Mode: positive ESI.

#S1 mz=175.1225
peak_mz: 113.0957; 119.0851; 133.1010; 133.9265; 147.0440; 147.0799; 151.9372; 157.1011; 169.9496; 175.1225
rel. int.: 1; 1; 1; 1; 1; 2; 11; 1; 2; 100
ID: Tentative composition C11H15N2+. This spectrum alone may not be enough to confirm it. RT = 40 s

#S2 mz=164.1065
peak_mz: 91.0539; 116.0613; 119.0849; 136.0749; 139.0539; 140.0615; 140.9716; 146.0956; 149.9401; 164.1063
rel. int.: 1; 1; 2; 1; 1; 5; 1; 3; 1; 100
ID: Main product ions: 146.0956 C10H12N+, 136.0749 C8H10NO+, 119.0849 C9H11+, 91.0539 C7H7+. Likely formula C10H13NO ([M+H]+, ion C10H14NO+). Confidence 0.86. RT = 45 s

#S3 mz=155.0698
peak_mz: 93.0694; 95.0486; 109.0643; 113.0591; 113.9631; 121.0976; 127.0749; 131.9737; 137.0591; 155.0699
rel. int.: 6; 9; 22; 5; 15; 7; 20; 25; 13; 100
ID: Ion formula C8H11O3+; adduct and structure open. Confidence 0.99. RT = 112 s

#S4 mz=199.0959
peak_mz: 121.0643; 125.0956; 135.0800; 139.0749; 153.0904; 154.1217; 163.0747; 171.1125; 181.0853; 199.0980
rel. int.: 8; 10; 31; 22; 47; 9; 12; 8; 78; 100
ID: Neutral losses: H2O to 181.0853, CH2O2 to 153.0904, C2H4O2 to 139.0749, CH2O2 + H2O to 135.0800. Fragments with one fitting formula: 153.0904 C9H13O2+, 139.0749 C8H11O2+, 135.0800 C9H11O+. RT = 195 s

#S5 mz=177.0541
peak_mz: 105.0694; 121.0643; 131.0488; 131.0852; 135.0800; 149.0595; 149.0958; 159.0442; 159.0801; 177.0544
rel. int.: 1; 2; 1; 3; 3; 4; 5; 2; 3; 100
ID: Tentative composition C10H9O3+. This spectrum alone may not be enough to confirm it. RT = 220 s

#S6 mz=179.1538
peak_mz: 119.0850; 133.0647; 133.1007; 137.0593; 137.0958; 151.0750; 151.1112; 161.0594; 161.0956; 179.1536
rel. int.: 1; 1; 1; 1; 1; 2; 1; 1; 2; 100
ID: Fragments with one fitting formula: 133.1007 C10H13+, 119.0850 C9H11+. RT = 225 s

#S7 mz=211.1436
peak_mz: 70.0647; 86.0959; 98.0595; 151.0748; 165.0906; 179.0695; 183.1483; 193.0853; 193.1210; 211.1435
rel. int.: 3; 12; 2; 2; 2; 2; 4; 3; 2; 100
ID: Assigned ions: 183.1483 C10H19N2O+, 86.0959 C5H12N+, 70.0647 C4H8N+. Likely formula C11H18N2O2 ([M+H]+, ion C11H19N2O2+). Likely class: Carboxylic acids and derivatives. Confidence 0.75. RT = 226 s.
Ranked candidates for C11H18N2O2 [M+H]+: Cyclo(proline-leucine), CC(C)CC1NC(=O)C2CCCN2C1=O 16%; none of these 84%

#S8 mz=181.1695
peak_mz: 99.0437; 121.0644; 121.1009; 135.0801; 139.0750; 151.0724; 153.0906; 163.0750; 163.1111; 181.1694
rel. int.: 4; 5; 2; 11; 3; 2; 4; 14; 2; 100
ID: Fragments with one fitting formula: 121.1009 C9H13+. RT = 227 s

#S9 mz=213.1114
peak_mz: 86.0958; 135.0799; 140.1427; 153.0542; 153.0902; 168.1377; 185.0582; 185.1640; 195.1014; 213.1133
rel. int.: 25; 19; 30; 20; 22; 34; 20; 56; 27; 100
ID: Neutral losses: H2O to 195.1014, C2H4O2 to 153.0902. Fragments with one fitting formula: 153.0902 C9H13O2+, 153.0542 C8H9O3+, 135.0799 C9H11O+. RT = 256 s

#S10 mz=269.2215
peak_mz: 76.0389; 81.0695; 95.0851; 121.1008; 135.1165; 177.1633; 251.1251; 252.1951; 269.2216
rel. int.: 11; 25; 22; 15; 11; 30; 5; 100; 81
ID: Main product ions: 252.1951 C15H26NO2+, 177.1633 C13H21+, 81.0695 C6H9+. Likely formula C15H28N2O2 ([M+H]+, ion C15H29N2O2+). Confidence 0.70. RT = 259 s

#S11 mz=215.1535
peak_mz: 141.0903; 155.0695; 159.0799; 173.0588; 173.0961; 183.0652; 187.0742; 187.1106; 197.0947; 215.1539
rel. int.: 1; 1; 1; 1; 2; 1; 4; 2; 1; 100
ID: Not annotated. RT = 265 s

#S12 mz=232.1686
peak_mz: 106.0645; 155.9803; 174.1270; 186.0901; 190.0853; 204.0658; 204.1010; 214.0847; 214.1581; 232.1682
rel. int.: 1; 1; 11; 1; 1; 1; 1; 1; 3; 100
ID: Assigned ions: 214.1581 C15H20N+, 174.1270 C12H16N+, 106.0645 C7H8N+. Tentative composition C15H22NO+. Confidence 0.83. RT = 266 s

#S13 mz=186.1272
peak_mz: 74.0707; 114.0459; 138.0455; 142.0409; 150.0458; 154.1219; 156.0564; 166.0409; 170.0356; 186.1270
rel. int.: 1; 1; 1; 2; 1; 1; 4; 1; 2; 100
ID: Unknown. RT = 268 s

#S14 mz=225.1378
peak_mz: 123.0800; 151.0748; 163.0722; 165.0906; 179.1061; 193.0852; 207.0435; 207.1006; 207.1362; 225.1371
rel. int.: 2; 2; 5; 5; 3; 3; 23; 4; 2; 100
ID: No confident match or formula. RT = 291 s

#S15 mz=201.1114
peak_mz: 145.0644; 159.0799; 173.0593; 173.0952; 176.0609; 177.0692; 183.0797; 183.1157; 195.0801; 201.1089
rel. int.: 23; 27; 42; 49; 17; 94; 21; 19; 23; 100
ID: Ion formula C10H17O4+; adduct and structure open. Another ion of the same compound would help confirm this. RT = 301 s

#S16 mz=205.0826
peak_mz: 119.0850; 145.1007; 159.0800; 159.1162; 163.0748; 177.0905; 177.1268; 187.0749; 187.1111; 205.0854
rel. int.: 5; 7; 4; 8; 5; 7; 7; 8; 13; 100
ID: Fragments with one fitting formula: 119.0850 C9H11+. RT = 308 s

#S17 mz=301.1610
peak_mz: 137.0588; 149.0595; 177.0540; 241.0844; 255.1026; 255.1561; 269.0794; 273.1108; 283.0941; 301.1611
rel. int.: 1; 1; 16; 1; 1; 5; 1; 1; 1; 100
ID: Ion formula C13H26NaO6+; adduct and structure open. Another ion of the same compound would help confirm this. RT = 317 s

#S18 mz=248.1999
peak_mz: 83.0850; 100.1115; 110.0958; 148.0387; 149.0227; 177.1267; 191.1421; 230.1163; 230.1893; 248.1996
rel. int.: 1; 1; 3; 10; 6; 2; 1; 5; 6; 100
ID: Peaks explained: 230.1893 C16H24N+, 177.1267 C12H17O+, 110.0958 C7H12N+. Likely formula C16H25NO ([M+H]+, ion C16H26NO+). RT = 323 s

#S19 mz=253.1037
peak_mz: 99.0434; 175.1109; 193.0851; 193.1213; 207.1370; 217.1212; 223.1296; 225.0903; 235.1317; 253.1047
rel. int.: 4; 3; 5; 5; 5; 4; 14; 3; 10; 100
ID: Tentative composition C11H18NaO5+. A better scan would help confirm this. RT = 328 s

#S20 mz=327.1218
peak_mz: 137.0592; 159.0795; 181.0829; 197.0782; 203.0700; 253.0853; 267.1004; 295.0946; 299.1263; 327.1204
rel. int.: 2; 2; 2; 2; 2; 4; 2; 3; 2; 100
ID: Main product ions: 295.0946 C18H15O4+, 253.0853 C16H13O3+, 159.0795 C11H11O+, 137.0592 C8H9O2+. Tentative composition C19H19O5+. Confidence 0.76. RT = 335 s

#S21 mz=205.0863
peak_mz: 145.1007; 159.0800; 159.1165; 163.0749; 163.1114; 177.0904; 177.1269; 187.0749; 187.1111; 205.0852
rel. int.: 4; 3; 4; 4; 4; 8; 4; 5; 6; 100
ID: Neutral losses: H2O to 187.0749, CO to 177.0904, C2H2O to 163.0749, CH2O2 to 159.0800. Fragments with one fitting formula: 145.1007 C11H13+. RT = 367 s

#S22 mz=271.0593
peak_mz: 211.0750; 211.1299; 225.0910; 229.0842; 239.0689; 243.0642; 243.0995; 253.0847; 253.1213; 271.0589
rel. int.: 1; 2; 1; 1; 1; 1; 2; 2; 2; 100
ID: Tentative composition C15H11O5+. This spectrum alone may not be enough to confirm it. RT = 369 s

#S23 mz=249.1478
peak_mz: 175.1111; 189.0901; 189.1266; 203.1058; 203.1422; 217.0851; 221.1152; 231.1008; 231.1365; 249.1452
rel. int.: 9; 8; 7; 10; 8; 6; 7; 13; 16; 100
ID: Neutral losses: H2O to 231.1365, C2H4 to 221.1152, CH2O2 to 203.1422, C2H6O to 203.1058. RT = 372 s

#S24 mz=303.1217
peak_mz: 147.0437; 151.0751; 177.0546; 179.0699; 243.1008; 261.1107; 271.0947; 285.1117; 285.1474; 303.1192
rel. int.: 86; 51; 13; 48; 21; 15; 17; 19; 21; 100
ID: Tentative formulas, best first: C17H19O5+, score 0.96. Top candidate: [M+H]+ of C17H18O5. Under C17H19O5+: assigned ions: 285.1117 C17H17O4+, 271.0947 C16H15O4+, 243.1008 C15H15O3+, 179.0699 C10H11O3+, 151.0751 C9H11O2+, 147.0437 C9H7O2+. Neutral losses: H2O to 285.1117, CH4O to 271.0947, C2H2O to 261.1107, C2H4O2 to 243.1008. RT = 374 s

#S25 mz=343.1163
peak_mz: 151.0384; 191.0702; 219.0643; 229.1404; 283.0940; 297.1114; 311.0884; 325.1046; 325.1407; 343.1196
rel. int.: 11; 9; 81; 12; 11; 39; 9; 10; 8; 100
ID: Peaks explained: 297.1114 C18H17O4+, 219.0643 C12H11O4+. Likely formula C19H18O6 ([M+H]+, ion C19H19O6+). Confidence 0.74. RT = 375 s

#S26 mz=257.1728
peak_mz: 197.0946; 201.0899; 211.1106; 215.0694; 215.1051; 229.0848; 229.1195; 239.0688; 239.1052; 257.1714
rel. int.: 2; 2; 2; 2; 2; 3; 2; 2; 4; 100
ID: Not annotated. RT = 382 s

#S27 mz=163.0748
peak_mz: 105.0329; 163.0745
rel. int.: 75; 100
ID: Ion formula C10H11O2+; adduct and structure open. A better scan would help confirm this. Confidence 0.98. RT = 398 s

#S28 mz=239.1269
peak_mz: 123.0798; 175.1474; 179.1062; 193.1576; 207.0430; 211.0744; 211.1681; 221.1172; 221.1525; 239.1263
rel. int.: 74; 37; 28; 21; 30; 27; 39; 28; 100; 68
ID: Assigned ions: 179.1062 C11H15O2+, 123.0798 C8H11O+. Likely formula C13H18O4 ([M+H]+, ion C13H19O4+). Confidence 0.83. RT = 400 s

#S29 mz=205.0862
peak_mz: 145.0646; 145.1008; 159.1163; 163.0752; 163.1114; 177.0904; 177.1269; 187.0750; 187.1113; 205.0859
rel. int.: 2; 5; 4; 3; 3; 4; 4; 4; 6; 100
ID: Neutral losses: H2O to 187.0750, CO to 177.0904, C2H2O to 163.0752, C2H4O2 to 145.0646. Fragments with one fitting formula: 145.1008 C11H13+. RT = 412 s

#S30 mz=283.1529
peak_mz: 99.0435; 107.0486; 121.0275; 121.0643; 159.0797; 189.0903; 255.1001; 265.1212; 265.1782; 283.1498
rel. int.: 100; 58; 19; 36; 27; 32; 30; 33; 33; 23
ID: Peaks explained: 189.0903 C12H13O2+, 121.0643 C8H9O+, 121.0275 C7H5O2+, 107.0486 C7H7O+, 99.0435 C5H7O2+. Likely formula C15H22O5 ([M+H]+, ion C15H23O5+). RT = 415 s

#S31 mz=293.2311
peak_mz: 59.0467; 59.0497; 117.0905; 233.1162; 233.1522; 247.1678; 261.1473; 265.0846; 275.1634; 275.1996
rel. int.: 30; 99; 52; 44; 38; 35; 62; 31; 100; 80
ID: Ion formula C15H33O5+; adduct and structure open. A better scan would help confirm this. RT = 424 s

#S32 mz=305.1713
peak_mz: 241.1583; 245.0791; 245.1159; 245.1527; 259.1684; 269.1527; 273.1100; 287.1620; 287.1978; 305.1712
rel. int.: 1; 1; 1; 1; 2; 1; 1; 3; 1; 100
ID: Ion formula C16H26NaO4+; adduct and structure open. Another ion of the same compound would help confirm this. RT = 430 s

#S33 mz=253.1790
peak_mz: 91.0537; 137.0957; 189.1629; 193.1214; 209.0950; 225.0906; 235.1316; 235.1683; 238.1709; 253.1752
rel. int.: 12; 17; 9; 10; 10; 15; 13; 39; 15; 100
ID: Neutral losses: H2O to 235.1683, CH2O2 + H2O to 189.1629. Fragments with one fitting formula: 137.0957 C9H13O+, 91.0537 C7H7+. Possible markers: 91.0537 (benzyl or tropylium). RT = 451 s

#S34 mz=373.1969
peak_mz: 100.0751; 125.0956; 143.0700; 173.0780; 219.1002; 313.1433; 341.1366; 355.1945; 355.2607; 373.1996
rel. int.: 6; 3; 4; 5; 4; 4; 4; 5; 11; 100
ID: Fragments with one fitting formula: 143.0700 C7H11O3+, 125.0956 C8H13O+, 100.0751 C5H10NO+. RT = 460 s

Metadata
Source given for the study: environmental samples
MS platform: LTQ Orbitrap Elite
Material: sea spray aerosol on filter
Dataset: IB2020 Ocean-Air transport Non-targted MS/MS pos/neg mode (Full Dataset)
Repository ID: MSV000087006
